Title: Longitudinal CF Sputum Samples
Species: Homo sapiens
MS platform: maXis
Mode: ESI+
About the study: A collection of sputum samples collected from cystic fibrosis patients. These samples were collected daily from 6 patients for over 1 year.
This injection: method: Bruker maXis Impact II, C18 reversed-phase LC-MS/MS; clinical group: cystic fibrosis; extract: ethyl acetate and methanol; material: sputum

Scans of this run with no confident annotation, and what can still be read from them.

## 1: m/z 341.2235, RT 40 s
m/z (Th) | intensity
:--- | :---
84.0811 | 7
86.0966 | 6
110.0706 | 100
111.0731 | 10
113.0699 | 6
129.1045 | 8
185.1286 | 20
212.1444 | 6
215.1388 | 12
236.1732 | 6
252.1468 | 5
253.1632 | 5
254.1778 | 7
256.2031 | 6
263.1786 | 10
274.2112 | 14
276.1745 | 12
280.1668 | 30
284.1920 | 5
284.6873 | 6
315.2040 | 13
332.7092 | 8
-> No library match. No formula scored well. Low-mass fragments fit 113.0699 C5H9N2O+, 86.0966 C5H12N+, 84.0811 C5H10N+.

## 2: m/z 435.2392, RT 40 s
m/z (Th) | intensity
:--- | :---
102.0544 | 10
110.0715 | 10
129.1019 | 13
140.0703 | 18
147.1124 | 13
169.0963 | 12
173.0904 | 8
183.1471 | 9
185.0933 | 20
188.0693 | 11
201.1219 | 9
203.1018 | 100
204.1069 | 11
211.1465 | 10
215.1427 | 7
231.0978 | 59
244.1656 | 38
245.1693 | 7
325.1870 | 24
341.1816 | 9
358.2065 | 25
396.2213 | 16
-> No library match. No formula scored well. Low-mass fragments fit 140.0703 C7H10NO2+, 129.1019 C6H13N2O+, 102.0544 C4H8NO2+.

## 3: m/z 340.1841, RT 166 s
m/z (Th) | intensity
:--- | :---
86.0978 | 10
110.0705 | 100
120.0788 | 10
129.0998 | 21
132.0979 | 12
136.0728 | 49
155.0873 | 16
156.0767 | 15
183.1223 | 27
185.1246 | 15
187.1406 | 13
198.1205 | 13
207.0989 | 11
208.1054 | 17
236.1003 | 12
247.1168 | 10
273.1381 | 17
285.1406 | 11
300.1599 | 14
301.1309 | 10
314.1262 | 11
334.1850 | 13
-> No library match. No formula scored well.

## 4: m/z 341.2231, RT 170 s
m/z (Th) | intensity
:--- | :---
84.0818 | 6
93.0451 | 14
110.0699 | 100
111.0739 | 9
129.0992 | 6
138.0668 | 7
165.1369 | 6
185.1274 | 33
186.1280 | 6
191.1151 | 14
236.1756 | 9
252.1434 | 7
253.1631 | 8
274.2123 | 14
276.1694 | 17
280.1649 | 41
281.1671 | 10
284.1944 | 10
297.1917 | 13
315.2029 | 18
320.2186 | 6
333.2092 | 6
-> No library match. No formula scored well. Low-mass fragments fit 110.0699 C5H8N3+. Often a marker: 110.0699 (histidine immonium); isomers are possible.

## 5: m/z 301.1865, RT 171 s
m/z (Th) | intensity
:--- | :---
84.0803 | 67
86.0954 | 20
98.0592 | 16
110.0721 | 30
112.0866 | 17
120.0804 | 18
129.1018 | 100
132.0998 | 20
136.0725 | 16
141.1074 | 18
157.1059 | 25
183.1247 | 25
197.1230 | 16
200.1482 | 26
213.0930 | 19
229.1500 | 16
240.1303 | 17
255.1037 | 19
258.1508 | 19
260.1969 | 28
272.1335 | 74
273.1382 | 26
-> Ion formula probably C13H25N4O4+.

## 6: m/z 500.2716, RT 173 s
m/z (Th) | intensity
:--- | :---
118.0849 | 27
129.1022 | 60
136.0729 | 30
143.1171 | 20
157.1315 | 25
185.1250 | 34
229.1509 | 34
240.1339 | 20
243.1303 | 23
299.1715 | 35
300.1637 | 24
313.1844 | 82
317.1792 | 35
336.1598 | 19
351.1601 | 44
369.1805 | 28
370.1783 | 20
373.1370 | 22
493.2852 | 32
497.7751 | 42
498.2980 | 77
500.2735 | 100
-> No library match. No formula scored well. Low-mass fragments fit 129.1022 C6H13N2O+, 118.0849 C5H12NO2+.

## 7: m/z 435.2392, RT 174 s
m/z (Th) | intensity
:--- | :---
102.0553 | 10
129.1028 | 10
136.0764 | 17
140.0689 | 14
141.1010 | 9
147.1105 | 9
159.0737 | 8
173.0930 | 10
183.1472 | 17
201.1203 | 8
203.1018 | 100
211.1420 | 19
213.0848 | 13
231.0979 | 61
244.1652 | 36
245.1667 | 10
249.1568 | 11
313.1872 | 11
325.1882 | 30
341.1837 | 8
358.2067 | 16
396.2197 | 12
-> Likely magnesium adduct ion: MgC15H38N3O8Na+.

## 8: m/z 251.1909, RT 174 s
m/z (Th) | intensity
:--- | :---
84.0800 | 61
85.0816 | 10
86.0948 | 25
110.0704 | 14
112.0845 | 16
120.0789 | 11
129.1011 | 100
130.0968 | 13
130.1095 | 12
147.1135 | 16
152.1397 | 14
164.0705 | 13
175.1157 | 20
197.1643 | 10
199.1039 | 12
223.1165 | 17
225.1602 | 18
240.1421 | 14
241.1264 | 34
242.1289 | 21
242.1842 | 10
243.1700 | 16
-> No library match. No formula scored well.
